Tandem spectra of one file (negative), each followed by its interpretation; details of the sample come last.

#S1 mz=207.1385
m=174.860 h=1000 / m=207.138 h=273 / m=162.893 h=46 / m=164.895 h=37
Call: Composition C13H19O2-; not identified further. Possibly formed in the source. Some main peaks are unassigned, so the spectrum may be mixed. The spectrum may be mixed. RT = 1793 s Energy setting: 21.5.

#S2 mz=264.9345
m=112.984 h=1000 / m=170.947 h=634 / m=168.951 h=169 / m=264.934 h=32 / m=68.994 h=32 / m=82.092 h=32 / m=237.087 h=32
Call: Likely inorganic or metal-containing ion. RT = 1786 s Energy setting: 21.5.

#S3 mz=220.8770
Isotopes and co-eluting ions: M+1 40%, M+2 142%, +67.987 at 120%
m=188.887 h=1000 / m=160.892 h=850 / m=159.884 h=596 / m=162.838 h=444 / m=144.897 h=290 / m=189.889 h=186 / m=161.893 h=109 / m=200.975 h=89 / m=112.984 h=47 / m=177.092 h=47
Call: Likely inorganic or metal-containing ion. RT = 1778 s Energy setting: 21.5.

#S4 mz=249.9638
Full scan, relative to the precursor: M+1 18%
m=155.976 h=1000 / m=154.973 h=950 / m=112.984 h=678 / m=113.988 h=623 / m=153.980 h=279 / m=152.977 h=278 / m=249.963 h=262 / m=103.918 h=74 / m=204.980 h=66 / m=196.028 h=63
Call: Likely inorganic or metal-containing ion. RT = 1779 s Energy setting: 21.5.

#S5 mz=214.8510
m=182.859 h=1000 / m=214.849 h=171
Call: Likely inorganic or metal-containing ion. This scan alone may not settle the call. The spectrum may be mixed. RT = 1784 s Energy setting: 21.5.

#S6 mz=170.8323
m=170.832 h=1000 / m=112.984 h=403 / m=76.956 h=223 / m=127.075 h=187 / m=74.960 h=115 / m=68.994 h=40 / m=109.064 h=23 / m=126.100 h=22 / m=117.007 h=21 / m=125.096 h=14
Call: Likely inorganic or metal-containing ion. The spectrum may be mixed. RT = 1792 s Energy setting: 21.5.

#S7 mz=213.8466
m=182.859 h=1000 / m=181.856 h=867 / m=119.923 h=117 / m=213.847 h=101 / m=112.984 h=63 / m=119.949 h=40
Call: Likely inorganic or metal-containing ion. The spectrum may be mixed. RT = 1785 s Energy setting: 21.5.

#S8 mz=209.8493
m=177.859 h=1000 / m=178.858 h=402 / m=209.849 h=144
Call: Likely inorganic or metal-containing ion. RT = 1777 s Energy setting: 21.5.

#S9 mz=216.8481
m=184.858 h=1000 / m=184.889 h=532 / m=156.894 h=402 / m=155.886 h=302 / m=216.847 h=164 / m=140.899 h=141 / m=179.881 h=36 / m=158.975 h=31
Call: Likely inorganic or metal-containing ion. The spectrum may be mixed. RT = 1780 s Energy setting: 21.5.

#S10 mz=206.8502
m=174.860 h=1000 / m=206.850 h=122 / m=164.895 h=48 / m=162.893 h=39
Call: Likely inorganic or metal-containing ion. RT = 1789 s Energy setting: 21.5.

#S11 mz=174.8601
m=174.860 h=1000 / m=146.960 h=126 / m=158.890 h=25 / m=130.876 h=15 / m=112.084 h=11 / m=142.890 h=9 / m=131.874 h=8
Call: Likely inorganic or metal-containing ion. RT = 1786 s Energy setting: 21.5.

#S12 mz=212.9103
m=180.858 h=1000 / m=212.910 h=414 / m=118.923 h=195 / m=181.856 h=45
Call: Likely inorganic or metal-containing ion. The spectrum may be mixed. RT = 1782 s Energy setting: 21.5.

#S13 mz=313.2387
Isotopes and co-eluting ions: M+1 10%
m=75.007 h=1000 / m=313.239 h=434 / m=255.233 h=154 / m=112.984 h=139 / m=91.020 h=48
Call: Likely formula C18H34O4 ([M-H]-, ion C18H33O4-). Some main peaks are unassigned, so the spectrum may be mixed. RT = 1793 s Energy setting: 21.5.

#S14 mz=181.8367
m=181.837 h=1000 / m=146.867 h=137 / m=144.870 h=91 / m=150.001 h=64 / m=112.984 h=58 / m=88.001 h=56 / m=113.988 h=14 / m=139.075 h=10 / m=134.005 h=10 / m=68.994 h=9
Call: Likely inorganic or metal-containing ion. RT = 1784 s Energy setting: 21.5.

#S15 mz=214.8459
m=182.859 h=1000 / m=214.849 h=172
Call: Likely inorganic or metal-containing ion. The spectrum may be mixed. RT = 1789 s Energy setting: 21.5.

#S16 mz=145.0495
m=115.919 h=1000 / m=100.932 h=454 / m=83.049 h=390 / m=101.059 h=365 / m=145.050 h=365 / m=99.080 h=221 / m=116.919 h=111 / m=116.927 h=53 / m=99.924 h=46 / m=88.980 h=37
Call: Likely inorganic or metal-containing ion. This scan alone may not settle the call. The spectrum may be mixed. RT = 1779 s Energy setting: 21.5.

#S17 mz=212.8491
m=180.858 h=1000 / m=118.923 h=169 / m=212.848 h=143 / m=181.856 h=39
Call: Likely inorganic or metal-containing ion. RT = 1790 s Energy setting: 21.5.

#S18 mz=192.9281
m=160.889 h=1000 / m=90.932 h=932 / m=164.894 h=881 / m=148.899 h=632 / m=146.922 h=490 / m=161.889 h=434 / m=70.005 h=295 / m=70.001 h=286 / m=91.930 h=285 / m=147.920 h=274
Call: Likely inorganic or metal-containing ion. The spectrum may be mixed. RT = 1788 s Energy setting: 21.5.

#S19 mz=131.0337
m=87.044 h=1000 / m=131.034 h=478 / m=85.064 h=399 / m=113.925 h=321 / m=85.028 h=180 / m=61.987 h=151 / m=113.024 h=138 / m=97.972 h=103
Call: Mass differences fit CO2 to 87.044. The spectrum may be mixed. RT = 1793 s Energy setting: 21.5.

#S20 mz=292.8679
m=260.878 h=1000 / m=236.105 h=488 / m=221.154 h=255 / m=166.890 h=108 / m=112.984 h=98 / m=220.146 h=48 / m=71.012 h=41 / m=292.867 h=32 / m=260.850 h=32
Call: Likely inorganic or metal-containing ion. The spectrum may be mixed. RT = 1783 s Energy setting: 21.5.

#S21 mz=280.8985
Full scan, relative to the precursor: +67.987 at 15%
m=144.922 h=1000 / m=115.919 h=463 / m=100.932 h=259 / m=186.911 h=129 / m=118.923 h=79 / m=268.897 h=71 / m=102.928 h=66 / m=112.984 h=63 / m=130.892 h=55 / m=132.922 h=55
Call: Likely inorganic or metal-containing ion. RT = 1791 s Energy setting: 21.5.

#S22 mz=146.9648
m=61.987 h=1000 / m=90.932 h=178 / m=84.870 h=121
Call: Likely inorganic or metal-containing ion. This scan alone may not settle the call. RT = 1786 s Energy setting: 21.5.

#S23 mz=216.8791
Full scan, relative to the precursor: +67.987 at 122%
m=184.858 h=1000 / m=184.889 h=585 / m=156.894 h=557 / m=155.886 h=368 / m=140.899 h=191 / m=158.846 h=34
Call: Likely inorganic or metal-containing ion. RT = 1778 s Energy setting: 21.5.

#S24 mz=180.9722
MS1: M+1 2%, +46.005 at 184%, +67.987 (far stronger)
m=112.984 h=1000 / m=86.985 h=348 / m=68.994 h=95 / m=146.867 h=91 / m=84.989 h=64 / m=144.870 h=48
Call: Likely inorganic or metal-containing ion. RT = 1794 s Energy setting: 21.5.

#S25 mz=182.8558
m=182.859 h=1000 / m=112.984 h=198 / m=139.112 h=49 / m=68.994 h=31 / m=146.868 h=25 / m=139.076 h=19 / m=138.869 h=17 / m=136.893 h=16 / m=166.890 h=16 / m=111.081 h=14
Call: Likely inorganic or metal-containing ion. The spectrum may be mixed. RT = 1790 s Energy setting: 21.5.

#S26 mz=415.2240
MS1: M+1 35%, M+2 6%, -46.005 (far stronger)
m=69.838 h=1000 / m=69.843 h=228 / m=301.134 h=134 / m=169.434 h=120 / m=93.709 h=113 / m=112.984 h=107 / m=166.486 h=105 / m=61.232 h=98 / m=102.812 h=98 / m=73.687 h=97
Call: Best ion formula, uncertain: C23H31N2O5-. Some main peaks are unassigned, so the spectrum may be mixed. RT = 1792 s Energy setting: 21.5.

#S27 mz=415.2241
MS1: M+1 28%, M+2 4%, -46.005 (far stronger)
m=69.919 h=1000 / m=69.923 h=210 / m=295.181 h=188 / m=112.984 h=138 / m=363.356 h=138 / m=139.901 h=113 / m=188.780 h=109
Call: Best ion formula, uncertain: C23H31N2O5-. This scan alone may not settle the call. Some main peaks are unassigned, so the spectrum may be mixed. RT = 1781 s Energy setting: 21.5.

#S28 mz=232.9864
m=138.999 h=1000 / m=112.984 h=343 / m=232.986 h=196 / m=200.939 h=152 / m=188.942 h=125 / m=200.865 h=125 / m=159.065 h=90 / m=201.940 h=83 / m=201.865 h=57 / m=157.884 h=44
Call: Likely inorganic or metal-containing ion. The spectrum may be mixed. RT = 1791 s Energy setting: 21.5.

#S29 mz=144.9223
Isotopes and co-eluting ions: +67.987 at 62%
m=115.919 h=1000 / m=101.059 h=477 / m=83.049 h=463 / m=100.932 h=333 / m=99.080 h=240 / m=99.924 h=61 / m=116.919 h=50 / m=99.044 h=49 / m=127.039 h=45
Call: Likely inorganic or metal-containing ion. RT = 1795 s Energy setting: 21.5.

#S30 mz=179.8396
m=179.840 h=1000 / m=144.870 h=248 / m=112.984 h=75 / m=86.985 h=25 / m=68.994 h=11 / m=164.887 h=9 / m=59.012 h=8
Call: Likely inorganic or metal-containing ion. RT = 1792 s Energy setting: 21.5.

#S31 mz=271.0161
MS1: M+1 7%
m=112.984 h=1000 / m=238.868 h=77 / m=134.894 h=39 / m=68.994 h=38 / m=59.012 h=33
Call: Likely inorganic or metal-containing ion. RT = 1792 s Energy setting: 21.5.

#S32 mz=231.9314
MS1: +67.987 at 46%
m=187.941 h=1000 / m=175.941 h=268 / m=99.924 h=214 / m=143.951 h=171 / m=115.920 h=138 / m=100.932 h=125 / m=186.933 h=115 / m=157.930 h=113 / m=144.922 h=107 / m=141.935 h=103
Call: Likely inorganic or metal-containing ion. RT = 1779 s Energy setting: 21.5.

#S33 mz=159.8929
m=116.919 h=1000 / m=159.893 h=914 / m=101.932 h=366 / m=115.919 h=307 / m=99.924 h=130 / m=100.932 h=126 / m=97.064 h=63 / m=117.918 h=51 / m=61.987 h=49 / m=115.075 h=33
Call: Likely inorganic or metal-containing ion. The spectrum may be mixed. RT = 1790 s Energy setting: 21.5.

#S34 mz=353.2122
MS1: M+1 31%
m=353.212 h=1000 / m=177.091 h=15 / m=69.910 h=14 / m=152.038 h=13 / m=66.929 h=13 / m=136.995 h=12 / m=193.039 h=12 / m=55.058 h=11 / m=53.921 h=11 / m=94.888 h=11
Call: Best ion formula, uncertain: C23H29O3-. This scan alone may not settle the call. RT = 1785 s Energy setting: 21.5.

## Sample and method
Source: Solanum lycopersicum
Mass spectrometer: Thermo Q Exactive Plus Orbitrap
Preparation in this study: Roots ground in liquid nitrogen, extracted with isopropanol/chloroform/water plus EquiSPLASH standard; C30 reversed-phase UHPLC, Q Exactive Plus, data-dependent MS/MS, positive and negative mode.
Method: C30 reversed phase, negative mode
Extract: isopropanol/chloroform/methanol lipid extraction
Strain: Moneymaker
Treatment: control (no waterlogging)
Material: roots
Data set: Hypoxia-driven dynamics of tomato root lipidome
